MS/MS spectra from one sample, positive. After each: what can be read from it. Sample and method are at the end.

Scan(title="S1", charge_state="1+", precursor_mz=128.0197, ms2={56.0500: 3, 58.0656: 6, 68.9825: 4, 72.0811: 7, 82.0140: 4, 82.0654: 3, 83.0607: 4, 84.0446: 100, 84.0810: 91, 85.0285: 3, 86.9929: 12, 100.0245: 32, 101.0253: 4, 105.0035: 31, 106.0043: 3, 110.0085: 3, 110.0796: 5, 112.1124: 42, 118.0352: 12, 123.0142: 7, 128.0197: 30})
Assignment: Probably not a sample metabolite as such: magnesium adduct ion, MgC3H6NO3+. It comes off at 0.2 min.

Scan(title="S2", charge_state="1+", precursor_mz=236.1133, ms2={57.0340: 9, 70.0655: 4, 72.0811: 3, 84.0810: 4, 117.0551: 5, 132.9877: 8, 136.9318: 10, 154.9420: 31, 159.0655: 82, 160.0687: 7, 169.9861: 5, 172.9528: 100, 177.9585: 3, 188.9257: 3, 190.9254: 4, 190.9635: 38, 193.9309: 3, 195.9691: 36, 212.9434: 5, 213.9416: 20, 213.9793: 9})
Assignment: Composition C9H18NO6+; not identified further. Much of the strong signal is not assigned to this ion. It comes off at 0.5 min.

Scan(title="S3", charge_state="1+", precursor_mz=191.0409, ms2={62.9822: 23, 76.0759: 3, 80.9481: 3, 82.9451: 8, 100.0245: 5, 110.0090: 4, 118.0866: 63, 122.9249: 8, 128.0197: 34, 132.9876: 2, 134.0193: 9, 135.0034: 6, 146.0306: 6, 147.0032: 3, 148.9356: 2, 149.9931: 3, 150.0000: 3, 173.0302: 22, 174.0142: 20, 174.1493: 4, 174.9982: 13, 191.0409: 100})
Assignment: Mass differences fit NH3 to 174.0142, H2O to 173.0302. It comes off at 0.3 min.

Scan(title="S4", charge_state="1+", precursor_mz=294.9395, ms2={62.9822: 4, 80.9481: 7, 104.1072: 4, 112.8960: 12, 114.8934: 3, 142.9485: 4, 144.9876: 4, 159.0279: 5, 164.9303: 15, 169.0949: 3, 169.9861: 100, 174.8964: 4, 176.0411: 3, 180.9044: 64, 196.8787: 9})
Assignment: Likely inorganic or metal-containing ion. It comes off at 0.3 min.

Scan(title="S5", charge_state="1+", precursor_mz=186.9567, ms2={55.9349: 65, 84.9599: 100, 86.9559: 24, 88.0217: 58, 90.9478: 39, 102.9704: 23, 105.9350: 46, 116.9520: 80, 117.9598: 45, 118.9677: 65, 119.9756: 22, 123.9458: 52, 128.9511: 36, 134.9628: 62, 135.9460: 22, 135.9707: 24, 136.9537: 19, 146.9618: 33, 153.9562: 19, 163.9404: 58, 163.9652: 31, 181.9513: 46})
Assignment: Likely inorganic or metal-containing ion. It comes off at 0.2 min.

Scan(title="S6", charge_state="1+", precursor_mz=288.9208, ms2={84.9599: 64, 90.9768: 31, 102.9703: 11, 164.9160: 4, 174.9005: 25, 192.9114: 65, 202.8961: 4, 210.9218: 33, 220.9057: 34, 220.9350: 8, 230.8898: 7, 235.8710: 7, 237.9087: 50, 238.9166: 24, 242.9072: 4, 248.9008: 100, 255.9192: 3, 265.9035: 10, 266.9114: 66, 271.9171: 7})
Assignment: Likely inorganic or metal-containing ion. It comes off at 0.2 min.

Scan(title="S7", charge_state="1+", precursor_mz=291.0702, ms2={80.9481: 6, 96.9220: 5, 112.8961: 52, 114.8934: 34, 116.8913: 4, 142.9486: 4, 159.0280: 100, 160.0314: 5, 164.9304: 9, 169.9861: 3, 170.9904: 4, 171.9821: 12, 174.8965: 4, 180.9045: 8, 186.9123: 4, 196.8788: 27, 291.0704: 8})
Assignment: Composition C10H12N4NaO5+; not identified further. A better scan would help confirm this. Much of the strong signal is not assigned to this ion. It comes off at 0.3 min.

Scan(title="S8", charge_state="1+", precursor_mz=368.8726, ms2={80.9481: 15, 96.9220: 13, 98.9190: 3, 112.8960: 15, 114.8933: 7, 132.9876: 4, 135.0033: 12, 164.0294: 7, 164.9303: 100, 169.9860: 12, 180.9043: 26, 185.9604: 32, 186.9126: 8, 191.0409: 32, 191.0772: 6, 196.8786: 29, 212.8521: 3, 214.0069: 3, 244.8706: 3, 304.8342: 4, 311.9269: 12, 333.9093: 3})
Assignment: Likely inorganic or metal-containing ion. It comes off at 0.3 min.

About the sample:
Source: Mus musculus
Instrument: Q Exactive
Study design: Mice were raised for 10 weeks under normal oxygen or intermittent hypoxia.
Sample metadata: material: aorta
Project: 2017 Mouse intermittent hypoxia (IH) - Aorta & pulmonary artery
